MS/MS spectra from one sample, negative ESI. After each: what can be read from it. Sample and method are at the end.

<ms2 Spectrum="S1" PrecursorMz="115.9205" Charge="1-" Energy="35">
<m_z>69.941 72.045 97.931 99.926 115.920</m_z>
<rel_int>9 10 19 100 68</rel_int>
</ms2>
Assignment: Reads as inorganic or metal-containing ion. A better scan would help confirm this. (p = 0.78). Retention time: 13.6 min.

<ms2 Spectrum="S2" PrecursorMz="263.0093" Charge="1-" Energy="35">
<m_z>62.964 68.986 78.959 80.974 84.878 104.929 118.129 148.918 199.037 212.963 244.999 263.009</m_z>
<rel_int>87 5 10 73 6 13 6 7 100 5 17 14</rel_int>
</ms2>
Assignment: Best ion formula, uncertain: C5H13O8P2-. (p = 0.89). Retention time: 13.6 min.
Assigned peaks: 78.959 O3P- | 80.974 H2O3P- | 244.999 C5H11O7P2- (H2O lost) | 263.009 precursor

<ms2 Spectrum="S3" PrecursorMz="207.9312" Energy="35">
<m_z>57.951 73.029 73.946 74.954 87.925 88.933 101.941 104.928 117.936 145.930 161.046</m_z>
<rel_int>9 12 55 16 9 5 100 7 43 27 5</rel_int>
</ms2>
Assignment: Reads as inorganic or metal-containing ion. (p = 0.80). Retention time: 13.6 min.

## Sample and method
Organism: Homo sapiens
Instrument: Thermo Fusion Tribrid Orbitrap
Study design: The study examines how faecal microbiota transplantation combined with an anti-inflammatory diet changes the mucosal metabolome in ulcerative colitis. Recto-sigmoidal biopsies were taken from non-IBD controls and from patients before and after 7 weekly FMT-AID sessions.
Run details: clinical group: ulcerative colitis; material: colon biopsy; treatment: before FMT-AID; sample source: Biopsy; factor: Pre-FMT
Study: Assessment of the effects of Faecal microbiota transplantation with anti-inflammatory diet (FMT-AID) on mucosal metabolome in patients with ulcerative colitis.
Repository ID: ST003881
